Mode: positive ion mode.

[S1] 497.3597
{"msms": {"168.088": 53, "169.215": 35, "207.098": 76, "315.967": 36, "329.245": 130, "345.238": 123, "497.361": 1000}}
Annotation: Ion formula probably C30H50NaO4+. This scan alone may not settle the call. RT = 6.4 min

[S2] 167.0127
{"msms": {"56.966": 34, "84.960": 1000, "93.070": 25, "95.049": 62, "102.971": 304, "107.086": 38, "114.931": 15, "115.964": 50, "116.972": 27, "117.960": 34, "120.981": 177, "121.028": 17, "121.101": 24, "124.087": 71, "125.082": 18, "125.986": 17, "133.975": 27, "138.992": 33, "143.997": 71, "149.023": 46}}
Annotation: Reads as inorganic or metal-containing ion. RT = 6.3 min

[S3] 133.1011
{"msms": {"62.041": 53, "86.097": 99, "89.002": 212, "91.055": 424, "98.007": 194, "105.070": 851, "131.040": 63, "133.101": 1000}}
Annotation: Losses from the precursor: C2H4 to 105.070, C3H6 to 91.055. Fragments with one fitting formula: 105.070 C8H9+, 91.055 C7H7+. Possible markers: 91.055 (benzyl or tropylium). RT = 6.5 min

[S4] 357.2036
{"msms": {"61.954": 52, "81.070": [121, "C6H9+"], "93.070": [66, "C7H9+"], "95.086": [77, "C7H11+"], "105.070": [108, "C8H9+"], "121.101": [135, "C9H13+"], "135.117": [150, "C10H15+"], "147.117": [118, "C11H15+"], "149.132": [116, "C11H17+"], "161.132": [89, "C12H17+ (loss of C8H13NaO4)"], "175.148": [96, "C13H19+ (loss of C7H11NaO4)"], "191.104": [112, "C10H16NaO2+ (loss of C10H14O2)"], "329.172": [237, "C18H26NaO4+ (loss of C2H4)"], "357.204": [1000, "C20H30NaO4+ precursor"]}}
Annotation: Ion formula probably C20H30NaO4+. This scan alone may not settle the call. RT = 6.2 min

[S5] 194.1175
{"msms": {"58.066": [181, "C3H8N+ (loss of C8H8O2)"], "95.086": 21, "107.050": 20, "135.044": [578, "C8H7O2+ (loss of C3H9N)"], "135.117": [23, "C10H15+ (loss of CHNO2)"], "136.047": 26, "163.976": 20, "194.117": [1000, "C11H16NO2+ precursor"]}}
Annotation: [M]+ of C11H16NO2; best candidate, uncertain: (4-carboxyphenyl)methyl-trimethylazanium, C[N+](C)(C)Cc1ccc(C(=O)O)cc1. RT = 6.4 min.
Structure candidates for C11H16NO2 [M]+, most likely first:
- (4-carboxyphenyl)methyl-trimethylazanium, C[N+](C)(C)Cc1ccc(C(=O)O)cc1: 0.58
- (3-carboxyphenyl)methyl-trimethylazanium, C[N+](C)(C)Cc1cccc(C(=O)O)c1: 0.06
- not listed: 0.36

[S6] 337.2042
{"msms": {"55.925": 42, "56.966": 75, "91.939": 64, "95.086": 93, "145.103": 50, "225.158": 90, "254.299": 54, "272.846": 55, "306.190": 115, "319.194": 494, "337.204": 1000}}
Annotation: Formula candidates: C19H30ClN2O+ (score 0.19, explains 33%). Losses from the precursor: H2O to 319.194. Fragments with one fitting formula: 95.086 C7H11+. RT = 6.5 min

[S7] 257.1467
{"msms": {"69.070": 35, "74.097": [56, "C4H12N+ (loss of C6H10NNaO4)"], "79.931": 30, "81.070": [48, "C6H9+ (loss of C4H13N2NaO4)"], "95.086": [42, "C7H11+ (loss of C3H11N2NaO4)"], "107.086": [40, "C8H11+ (loss of C2H11N2NaO4)"], "109.101": [78, "C8H13+ (loss of C2H9N2NaO4)"], "119.086": 30, "123.117": [64, "C9H15+ (loss of CH7N2NaO4)"], "133.102": [45, "C10H13+ (loss of H9N2NaO4)"], "140.068": [1000, "C5H11NNaO2+ (loss of C5H11NO2)"], "147.117": 85, "159.117": 39, "161.133": 53, "171.117": 39, "173.133": 47, "175.147": 50, "201.164": 57, "257.147": [55, "C10H22N2NaO4+ precursor"]}}
Annotation: Ion formula probably C10H22N2NaO4+. This scan alone may not settle the call. RT = 6.2 min

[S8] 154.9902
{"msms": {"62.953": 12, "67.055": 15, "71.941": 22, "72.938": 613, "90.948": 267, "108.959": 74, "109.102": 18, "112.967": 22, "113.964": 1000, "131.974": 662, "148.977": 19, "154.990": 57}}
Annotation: Reads as inorganic or metal-containing ion. RT = 6.3 min

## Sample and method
Source: Rattus norvegicus
MS platform: Q Exactive
Sample: time: time point 2; extract: methanol-water methanol-water (1:1); treatment: control diet; material: feces; latitude and longitude as deposited: 42.06 N, 87.67 W; strain: Sprague Dawley; method: C18 reverse phase, positive mode, Q Exactive
Study: ONR Primary - Stool and Plasma
Keywords: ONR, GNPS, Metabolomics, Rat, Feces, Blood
